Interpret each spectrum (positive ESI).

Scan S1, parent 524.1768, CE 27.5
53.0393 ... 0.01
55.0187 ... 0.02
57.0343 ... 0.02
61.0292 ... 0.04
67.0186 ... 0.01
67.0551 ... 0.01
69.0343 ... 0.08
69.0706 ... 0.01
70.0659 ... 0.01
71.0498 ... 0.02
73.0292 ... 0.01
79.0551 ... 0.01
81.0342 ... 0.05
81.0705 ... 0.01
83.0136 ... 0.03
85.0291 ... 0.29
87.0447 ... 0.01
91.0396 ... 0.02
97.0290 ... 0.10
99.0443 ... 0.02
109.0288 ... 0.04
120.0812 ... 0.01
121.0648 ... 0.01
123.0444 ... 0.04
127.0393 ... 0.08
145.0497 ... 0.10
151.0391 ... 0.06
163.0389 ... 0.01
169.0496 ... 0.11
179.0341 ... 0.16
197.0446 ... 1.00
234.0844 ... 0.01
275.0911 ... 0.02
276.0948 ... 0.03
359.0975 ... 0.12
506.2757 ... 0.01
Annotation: Likely formula C24H26O12 ([M+NH4]+, ion C24H30NO12+).
Assigned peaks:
61.0292: C2H5O2+
69.0343: C4H5O+
81.0342: C5H5O+
85.0291: C4H5O2+
97.0290: C5H5O2+
123.0444: C7H7O2+
127.0393: C6H7O3+
145.0497: C6H9O4+
151.0391: C8H7O3+
169.0496: C8H9O4+
179.0341: C9H7O4+
197.0446: C9H9O5+
359.0975: C15H19O10+

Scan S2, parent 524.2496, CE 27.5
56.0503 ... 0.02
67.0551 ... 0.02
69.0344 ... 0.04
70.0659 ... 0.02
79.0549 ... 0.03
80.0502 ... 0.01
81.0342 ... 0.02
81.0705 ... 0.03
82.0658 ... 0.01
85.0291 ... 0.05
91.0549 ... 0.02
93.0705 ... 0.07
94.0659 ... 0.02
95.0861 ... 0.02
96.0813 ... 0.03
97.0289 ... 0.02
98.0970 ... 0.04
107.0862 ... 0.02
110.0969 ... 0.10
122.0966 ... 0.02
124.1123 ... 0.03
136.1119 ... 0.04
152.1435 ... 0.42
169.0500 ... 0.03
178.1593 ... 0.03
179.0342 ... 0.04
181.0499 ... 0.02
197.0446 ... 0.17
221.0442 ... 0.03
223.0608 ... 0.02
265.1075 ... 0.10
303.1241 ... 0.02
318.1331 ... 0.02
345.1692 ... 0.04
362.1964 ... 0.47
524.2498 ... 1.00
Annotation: Likely formula C26H37NO10 ([M+H]+, ion C26H38NO10+).
Assigned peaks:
67.0551: C5H7+
69.0344: C4H5O+
79.0549: C6H7+
81.0705: C6H9+
85.0291: C4H5O2+
91.0549: C7H7+
93.0705: C7H9+
94.0659: C6H8N+
96.0813: C6H10N+
97.0289: C5H5O2+
98.0970: C6H12N+
107.0862: C8H11+
110.0969: C7H12N+
124.1123: C8H14N+
136.1119: C9H14N+
152.1435: C10H18N+
169.0500: C8H9O4+
178.1593: C12H20N+
179.0342: C9H7O4+
181.0499: C9H9O4+
197.0446: C9H9O5+
221.0442: C11H9O5+
265.1075: C14H17O5+
318.1331: C17H20NO5+
345.1692: C20H25O5+
362.1964: C20H28NO5+
524.2498: C26H38NO10+ precursor

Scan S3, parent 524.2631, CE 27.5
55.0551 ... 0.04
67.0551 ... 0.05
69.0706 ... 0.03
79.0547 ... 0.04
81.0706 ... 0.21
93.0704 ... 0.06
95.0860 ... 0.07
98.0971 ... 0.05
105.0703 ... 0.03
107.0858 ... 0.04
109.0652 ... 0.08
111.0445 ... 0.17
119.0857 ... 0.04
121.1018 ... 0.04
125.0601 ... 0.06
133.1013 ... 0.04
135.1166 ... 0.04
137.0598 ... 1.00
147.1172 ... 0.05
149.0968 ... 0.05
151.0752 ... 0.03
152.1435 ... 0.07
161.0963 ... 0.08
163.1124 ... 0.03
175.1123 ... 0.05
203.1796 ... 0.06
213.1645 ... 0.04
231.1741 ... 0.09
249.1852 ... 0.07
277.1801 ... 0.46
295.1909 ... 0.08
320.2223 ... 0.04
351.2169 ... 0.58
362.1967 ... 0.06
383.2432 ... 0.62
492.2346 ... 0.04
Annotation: Candidate ion formulas, none certain: C30H38NO7+ (100% of fragment height). Losses from the precursor: C2H8NO4P to 383.2432. By mass alone: 152.1435 C10H18N+, 147.1172 C11H15+, 125.0601 C7H9O2+, 111.0445 C6H7O2+, 109.0652 C7H9O+, 95.0860 C7H11+, 93.0704 C7H9+, 81.0706 C6H9+.

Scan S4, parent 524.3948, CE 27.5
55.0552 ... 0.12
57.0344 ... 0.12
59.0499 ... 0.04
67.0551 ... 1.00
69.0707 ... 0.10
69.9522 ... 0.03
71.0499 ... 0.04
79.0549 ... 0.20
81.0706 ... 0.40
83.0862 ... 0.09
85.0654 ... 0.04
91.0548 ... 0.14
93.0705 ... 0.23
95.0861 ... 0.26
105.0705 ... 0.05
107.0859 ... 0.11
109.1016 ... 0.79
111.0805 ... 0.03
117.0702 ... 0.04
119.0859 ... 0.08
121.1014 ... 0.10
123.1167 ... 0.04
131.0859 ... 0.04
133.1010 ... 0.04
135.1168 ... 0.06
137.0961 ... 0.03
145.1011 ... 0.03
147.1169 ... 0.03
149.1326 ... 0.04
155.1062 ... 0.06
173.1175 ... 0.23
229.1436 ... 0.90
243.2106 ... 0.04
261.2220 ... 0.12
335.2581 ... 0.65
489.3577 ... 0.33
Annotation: Best ion formula, uncertain: C30H54NO6+.
Assigned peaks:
55.0552: C4H7+
57.0344: C3H5O+
67.0551: C5H7+
69.0707: C5H9+
79.0549: C6H7+
81.0706: C6H9+
83.0862: C6H11+
91.0548: C7H7+
93.0705: C7H9+
95.0861: C7H11+
105.0705: C8H9+
107.0859: C8H11+
109.1016: C8H13+
117.0702: C9H9+
119.0859: C9H11+
121.1014: C9H13+
131.0859: C10H11+
135.1168: C10H15+
149.1326: C11H17+
155.1062: C9H15O2+
173.1175: C9H17O3+
229.1436: C12H21O4+
261.2220: C18H29O+
335.2581: C21H35O3+
489.3577: C30H49O5+

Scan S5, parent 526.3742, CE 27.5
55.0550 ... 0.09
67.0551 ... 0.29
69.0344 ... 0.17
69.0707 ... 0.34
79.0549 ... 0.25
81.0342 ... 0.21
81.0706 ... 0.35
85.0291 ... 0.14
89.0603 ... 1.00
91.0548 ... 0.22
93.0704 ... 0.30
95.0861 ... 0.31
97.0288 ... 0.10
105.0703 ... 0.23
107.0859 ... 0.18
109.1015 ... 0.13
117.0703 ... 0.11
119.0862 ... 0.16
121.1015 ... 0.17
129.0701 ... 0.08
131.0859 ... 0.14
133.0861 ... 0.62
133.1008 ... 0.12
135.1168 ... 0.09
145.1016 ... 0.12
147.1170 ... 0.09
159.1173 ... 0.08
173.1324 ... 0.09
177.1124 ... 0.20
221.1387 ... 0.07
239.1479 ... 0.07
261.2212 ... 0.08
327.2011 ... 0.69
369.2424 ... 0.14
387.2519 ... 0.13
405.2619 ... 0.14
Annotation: Best ion formula, uncertain: C29H52NO7+.
Assigned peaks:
55.0550: C4H7+
67.0551: C5H7+
69.0344: C4H5O+
69.0707: C5H9+
79.0549: C6H7+
81.0342: C5H5O+
81.0706: C6H9+
85.0291: C4H5O2+
91.0548: C7H7+
93.0704: C7H9+
95.0861: C7H11+
97.0288: C5H5O2+
105.0703: C8H9+
107.0859: C8H11+
109.1015: C8H13+
117.0703: C9H9+
119.0862: C9H11+
121.1015: C9H13+
129.0701: C10H9+
131.0859: C10H11+
133.1008: C10H13+
135.1168: C10H15+
145.1016: C11H13+
147.1170: C11H15+
159.1173: C12H15+
173.1324: C13H17+
261.2212: C18H29O+

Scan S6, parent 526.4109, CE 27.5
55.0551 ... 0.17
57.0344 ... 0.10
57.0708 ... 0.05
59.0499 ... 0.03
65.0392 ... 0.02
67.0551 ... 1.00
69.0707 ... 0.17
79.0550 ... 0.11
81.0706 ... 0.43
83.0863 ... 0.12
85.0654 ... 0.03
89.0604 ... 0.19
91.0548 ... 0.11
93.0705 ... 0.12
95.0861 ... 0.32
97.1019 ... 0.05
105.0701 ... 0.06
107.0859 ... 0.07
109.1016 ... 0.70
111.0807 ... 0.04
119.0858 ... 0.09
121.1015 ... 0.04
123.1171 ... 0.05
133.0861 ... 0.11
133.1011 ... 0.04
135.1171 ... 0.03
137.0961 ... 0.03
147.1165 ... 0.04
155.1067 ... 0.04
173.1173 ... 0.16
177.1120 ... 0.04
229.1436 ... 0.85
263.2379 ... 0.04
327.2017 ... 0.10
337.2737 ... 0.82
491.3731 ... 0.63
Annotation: Best ion formula, uncertain: C30H56NO6+.
Assigned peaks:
55.0551: C4H7+
57.0344: C3H5O+
57.0708: C4H9+
67.0551: C5H7+
69.0707: C5H9+
79.0550: C6H7+
81.0706: C6H9+
83.0863: C6H11+
91.0548: C7H7+
93.0705: C7H9+
95.0861: C7H11+
97.1019: C7H13+
105.0701: C8H9+
107.0859: C8H11+
109.1016: C8H13+
111.0807: C7H11O+
119.0858: C9H11+
121.1015: C9H13+
123.1171: C9H15+
133.1011: C10H13+
155.1067: C9H15O2+
173.1173: C9H17O3+
229.1436: C12H21O4+
263.2379: C18H31O+
337.2737: C21H37O3+
491.3731: C30H51O5+

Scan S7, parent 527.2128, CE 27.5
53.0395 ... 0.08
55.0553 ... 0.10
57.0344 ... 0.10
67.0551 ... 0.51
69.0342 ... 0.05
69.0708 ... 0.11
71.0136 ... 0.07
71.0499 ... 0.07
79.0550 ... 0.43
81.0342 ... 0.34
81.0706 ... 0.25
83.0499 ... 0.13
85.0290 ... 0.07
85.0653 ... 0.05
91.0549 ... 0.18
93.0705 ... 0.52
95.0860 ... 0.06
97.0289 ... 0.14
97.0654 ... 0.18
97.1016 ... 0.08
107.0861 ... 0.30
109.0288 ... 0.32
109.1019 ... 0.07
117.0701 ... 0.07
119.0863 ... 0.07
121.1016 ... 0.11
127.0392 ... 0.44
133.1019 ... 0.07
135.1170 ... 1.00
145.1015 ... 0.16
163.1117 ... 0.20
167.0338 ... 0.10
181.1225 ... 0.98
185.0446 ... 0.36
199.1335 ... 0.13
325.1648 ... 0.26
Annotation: Likely formula C25H34O12 ([M+H]+, ion C25H35O12+).
Assigned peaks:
53.0395: C4H5+
55.0553: C4H7+
57.0344: C3H5O+
67.0551: C5H7+
69.0342: C4H5O+
69.0708: C5H9+
71.0136: C3H3O2+
71.0499: C4H7O+
79.0550: C6H7+
81.0342: C5H5O+
81.0706: C6H9+
83.0499: C5H7O+
85.0290: C4H5O2+
85.0653: C5H9O+
91.0549: C7H7+
93.0705: C7H9+
95.0860: C7H11+
97.0289: C5H5O2+
97.0654: C6H9O+
97.1016: C7H13+
107.0861: C8H11+
109.0288: C6H5O2+
109.1019: C8H13+
117.0701: C9H9+
119.0863: C9H11+
121.1016: C9H13+
127.0392: C6H7O3+
133.1019: C10H13+
135.1170: C10H15+
145.1015: C11H13+
163.1117: C11H15O+
167.0338: C8H7O4+
181.1225: C11H17O2+
185.0446: C8H9O5+
199.1335: C11H19O3+
325.1648: C17H25O6+

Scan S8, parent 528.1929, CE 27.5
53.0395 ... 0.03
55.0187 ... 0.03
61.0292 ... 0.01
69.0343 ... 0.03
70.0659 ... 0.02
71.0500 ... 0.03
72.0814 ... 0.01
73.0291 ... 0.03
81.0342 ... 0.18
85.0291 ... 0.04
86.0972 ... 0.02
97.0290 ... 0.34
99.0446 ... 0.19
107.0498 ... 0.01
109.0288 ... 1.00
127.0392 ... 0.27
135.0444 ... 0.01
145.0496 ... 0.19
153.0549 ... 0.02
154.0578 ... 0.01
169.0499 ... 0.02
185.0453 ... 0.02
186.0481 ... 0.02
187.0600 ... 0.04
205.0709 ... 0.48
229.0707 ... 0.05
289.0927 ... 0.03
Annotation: [M+NH4]+ of C20H30O15; a weak lead is CC(=O)OCC1OC(OC2(COC(C)=O)OC(CO)C(O)C2O)C(OC(C)=O)C(OC(C)=O)C1O or something close to it. Class: Carboxylic acids and derivatives.
Chance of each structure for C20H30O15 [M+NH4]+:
CC(=O)OCC1OC(OC2(COC(C)=O)OC(CO)C(O)C2O)C(OC(C)=O)C(OC(C)=O)C1O: 0.22
CC(=O)OC1C(OC2(CO)OC(CO)C(OC(C)=O)C2OC(C)=O)OC(CO)C(O)C1OC(C)=O: 0.05
CC(=O)OCC1OC(OC2OC(COC(C)=O)C(OC(C)=O)C(OC(C)=O)C2O)C(O)C(O)C1O: 0.04
none of these: 0.69
Assigned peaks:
81.0342: C5H5O+
85.0291: C4H5O2+
97.0290: C5H5O2+
99.0446: C5H7O2+
109.0288: C6H5O2+
127.0392: C6H7O3+
145.0496: C6H9O4+
187.0600: C8H11O5+
205.0709: C8H13O6+
229.0707: C10H13O6+

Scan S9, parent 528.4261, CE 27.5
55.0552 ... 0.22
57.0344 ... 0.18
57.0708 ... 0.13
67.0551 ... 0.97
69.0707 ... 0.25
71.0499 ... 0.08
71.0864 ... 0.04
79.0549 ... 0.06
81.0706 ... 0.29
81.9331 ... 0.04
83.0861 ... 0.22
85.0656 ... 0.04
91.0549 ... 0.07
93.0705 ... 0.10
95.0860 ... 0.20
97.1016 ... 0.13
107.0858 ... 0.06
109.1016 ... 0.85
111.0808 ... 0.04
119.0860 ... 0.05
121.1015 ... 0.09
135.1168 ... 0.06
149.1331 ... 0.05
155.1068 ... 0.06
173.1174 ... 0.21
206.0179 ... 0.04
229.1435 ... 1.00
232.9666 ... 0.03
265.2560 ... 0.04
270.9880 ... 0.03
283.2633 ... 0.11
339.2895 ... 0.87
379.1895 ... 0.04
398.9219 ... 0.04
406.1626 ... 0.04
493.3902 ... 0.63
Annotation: Best ion formula, uncertain: C30H58NO6+.
Assigned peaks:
55.0552: C4H7+
57.0344: C3H5O+
57.0708: C4H9+
67.0551: C5H7+
69.0707: C5H9+
71.0499: C4H7O+
71.0864: C5H11+
79.0549: C6H7+
81.0706: C6H9+
83.0861: C6H11+
91.0549: C7H7+
93.0705: C7H9+
95.0860: C7H11+
97.1016: C7H13+
107.0858: C8H11+
109.1016: C8H13+
111.0808: C7H11O+
119.0860: C9H11+
121.1015: C9H13+
135.1168: C10H15+
149.1331: C11H17+
155.1068: C9H15O2+
173.1174: C9H17O3+
229.1435: C12H21O4+
283.2633: C18H35O2+
339.2895: C21H39O3+
493.3902: C30H53O5+

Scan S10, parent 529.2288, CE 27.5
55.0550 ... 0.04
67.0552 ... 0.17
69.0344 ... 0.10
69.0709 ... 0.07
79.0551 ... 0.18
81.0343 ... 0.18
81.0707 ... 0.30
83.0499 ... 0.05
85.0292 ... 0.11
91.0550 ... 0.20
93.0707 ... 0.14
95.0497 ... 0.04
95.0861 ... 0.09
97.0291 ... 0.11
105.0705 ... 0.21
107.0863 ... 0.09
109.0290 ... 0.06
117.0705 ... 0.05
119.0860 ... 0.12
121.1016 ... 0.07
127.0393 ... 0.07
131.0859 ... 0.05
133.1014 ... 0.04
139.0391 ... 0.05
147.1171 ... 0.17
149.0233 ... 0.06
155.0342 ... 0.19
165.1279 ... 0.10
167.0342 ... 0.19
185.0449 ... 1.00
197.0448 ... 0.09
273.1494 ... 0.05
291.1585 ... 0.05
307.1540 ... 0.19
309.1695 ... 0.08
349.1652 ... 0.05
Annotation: Best ion formula, uncertain: C25H37O12+.
Assigned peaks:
55.0550: C4H7+
67.0552: C5H7+
69.0344: C4H5O+
69.0709: C5H9+
79.0551: C6H7+
81.0343: C5H5O+
81.0707: C6H9+
83.0499: C5H7O+
85.0292: C4H5O2+
91.0550: C7H7+
93.0707: C7H9+
95.0497: C6H7O+
95.0861: C7H11+
97.0291: C5H5O2+
105.0705: C8H9+
107.0863: C8H11+
109.0290: C6H5O2+
117.0705: C9H9+
119.0860: C9H11+
121.1016: C9H13+
127.0393: C6H7O3+
131.0859: C10H11+
133.1014: C10H13+
139.0391: C7H7O3+
147.1171: C11H15+
149.0233: C8H5O3+
155.0342: C7H7O4+
165.1279: C11H17O+
167.0342: C8H7O4+
185.0449: C8H9O5+
197.0448: C9H9O5+
273.1494: C17H21O3+
291.1585: C17H23O4+
307.1540: C17H23O5+
309.1695: C17H25O5+
349.1652: C19H25O6+

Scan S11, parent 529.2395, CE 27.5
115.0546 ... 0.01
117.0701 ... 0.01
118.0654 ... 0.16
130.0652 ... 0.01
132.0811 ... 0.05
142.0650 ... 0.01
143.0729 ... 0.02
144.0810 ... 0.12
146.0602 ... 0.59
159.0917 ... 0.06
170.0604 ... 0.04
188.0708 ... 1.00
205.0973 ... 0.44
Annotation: Candidate ion formulas, none certain: C24H37N2O11+ (100% of fragment height). Under C24H37N2O11+: peaks explained: 205.0973 C11H13N2O2+, 188.0708 C11H10NO2+, 170.0604 C11H8NO+, 159.0917 C10H11N2+, 146.0602 C9H8NO+, 144.0810 C10H10N+, 132.0811 C9H10N+, 118.0654 C8H8N+.

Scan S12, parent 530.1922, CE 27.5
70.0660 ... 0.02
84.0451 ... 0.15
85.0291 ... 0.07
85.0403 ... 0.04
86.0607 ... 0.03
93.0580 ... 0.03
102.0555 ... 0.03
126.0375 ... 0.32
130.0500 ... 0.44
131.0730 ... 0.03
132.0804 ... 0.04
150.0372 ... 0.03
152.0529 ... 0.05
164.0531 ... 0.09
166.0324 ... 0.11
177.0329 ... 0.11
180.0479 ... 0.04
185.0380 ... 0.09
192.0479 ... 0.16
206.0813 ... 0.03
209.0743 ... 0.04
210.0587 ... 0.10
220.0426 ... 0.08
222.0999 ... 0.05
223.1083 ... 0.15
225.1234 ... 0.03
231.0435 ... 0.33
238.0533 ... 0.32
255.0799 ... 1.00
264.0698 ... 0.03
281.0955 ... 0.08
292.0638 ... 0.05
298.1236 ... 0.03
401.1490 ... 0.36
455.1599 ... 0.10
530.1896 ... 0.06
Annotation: Losses from the precursor: C2H5NO2 to 455.1599, C5H7NO3 to 401.1490. By mass alone: 130.0500 C5H8NO3+, 85.0291 C4H5O2+, 84.0451 C4H6NO+.

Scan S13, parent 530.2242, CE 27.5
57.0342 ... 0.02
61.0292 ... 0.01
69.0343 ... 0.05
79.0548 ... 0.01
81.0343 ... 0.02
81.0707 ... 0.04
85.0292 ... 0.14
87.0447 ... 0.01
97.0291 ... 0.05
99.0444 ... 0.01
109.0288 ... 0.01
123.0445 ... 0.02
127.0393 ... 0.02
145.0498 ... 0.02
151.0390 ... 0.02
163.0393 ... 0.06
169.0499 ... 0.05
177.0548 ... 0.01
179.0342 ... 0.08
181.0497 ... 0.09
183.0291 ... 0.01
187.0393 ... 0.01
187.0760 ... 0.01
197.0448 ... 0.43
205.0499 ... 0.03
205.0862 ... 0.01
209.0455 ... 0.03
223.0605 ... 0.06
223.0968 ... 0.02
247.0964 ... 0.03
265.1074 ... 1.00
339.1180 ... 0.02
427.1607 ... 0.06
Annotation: Candidate ion formulas, none certain: C24H36NO12+ (100% of fragment height); C25H40NO7S2+ (100% of fragment height). Top candidate: [M+NH4]+ of C24H32O12. Under C24H36NO12+: fragments: 427.1607 C20H27O10+, 265.1074 C14H17O5+, 223.0605 C11H11O5+, 197.0448 C9H9O5+, 181.0497 C9H9O4+, 179.0342 C9H7O4+, 169.0499 C8H9O4+, 163.0393 C9H7O3+, 97.0291 C5H5O2+, 85.0292 C4H5O2+, 81.0707 C6H9+, 69.0343 C4H5O+.

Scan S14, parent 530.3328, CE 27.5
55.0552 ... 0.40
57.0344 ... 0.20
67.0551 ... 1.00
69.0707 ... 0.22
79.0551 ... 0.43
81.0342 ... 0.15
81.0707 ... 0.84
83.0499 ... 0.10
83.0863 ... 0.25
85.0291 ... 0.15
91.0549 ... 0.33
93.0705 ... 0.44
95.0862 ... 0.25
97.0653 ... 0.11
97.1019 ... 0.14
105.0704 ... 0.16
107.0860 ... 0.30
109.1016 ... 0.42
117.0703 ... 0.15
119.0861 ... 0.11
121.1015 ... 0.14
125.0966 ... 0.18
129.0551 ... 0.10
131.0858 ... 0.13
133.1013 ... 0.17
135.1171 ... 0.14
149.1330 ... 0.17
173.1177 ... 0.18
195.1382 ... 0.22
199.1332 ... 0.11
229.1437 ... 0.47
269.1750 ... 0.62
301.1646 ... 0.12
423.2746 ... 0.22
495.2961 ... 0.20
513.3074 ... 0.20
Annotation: Likely formula C27H44O9 ([M+NH4]+, ion C27H48NO9+).
Assigned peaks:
55.0552: C4H7+
57.0344: C3H5O+
67.0551: C5H7+
69.0707: C5H9+
79.0551: C6H7+
81.0342: C5H5O+
81.0707: C6H9+
83.0499: C5H7O+
83.0863: C6H11+
85.0291: C4H5O2+
91.0549: C7H7+
93.0705: C7H9+
95.0862: C7H11+
97.0653: C6H9O+
97.1019: C7H13+
105.0704: C8H9+
107.0860: C8H11+
109.1016: C8H13+
117.0703: C9H9+
119.0861: C9H11+
121.1015: C9H13+
125.0966: C8H13O+
129.0551: C6H9O3+
131.0858: C10H11+
133.1013: C10H13+
135.1171: C10H15+
149.1330: C11H17+
173.1177: C9H17O3+
195.1382: C12H19O2+
199.1332: C11H19O3+
229.1437: C12H21O4+
269.1750: C15H25O4+
301.1646: C15H25O6+
423.2746: C24H39O6+
495.2961: C27H43O8+
513.3074: C27H45O9+

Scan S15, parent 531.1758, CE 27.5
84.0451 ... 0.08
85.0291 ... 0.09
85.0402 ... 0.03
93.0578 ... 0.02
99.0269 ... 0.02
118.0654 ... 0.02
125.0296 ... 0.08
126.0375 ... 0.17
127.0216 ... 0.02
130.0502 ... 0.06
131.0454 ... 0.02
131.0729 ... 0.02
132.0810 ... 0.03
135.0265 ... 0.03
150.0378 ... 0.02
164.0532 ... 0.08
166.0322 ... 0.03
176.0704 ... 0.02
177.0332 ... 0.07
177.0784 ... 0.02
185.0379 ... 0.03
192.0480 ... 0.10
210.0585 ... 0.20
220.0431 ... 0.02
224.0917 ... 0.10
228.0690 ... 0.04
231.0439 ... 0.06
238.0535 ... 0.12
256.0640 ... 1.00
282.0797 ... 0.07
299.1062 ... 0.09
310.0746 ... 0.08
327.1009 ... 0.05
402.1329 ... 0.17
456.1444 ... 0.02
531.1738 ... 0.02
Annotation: Losses from the precursor: C5H7NO3 to 402.1329. By mass alone: 130.0502 C5H8NO3+, 85.0291 C4H5O2+, 84.0451 C4H6NO+.

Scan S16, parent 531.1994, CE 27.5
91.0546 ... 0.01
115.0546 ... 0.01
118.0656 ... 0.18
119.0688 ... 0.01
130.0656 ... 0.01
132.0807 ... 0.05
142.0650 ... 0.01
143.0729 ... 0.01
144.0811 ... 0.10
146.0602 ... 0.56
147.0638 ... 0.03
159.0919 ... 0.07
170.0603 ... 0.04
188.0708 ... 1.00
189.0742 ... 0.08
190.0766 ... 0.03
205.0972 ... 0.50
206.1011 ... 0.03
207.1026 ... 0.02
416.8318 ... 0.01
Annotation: By mass alone: 159.0919 C10H11N2+, 144.0811 C10H10N+, 132.0807 C9H10N+, 118.0656 C8H8N+.

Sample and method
Study organism: Pleuropterus multiflorus
Mass spectrometer: Q Exactive
Project: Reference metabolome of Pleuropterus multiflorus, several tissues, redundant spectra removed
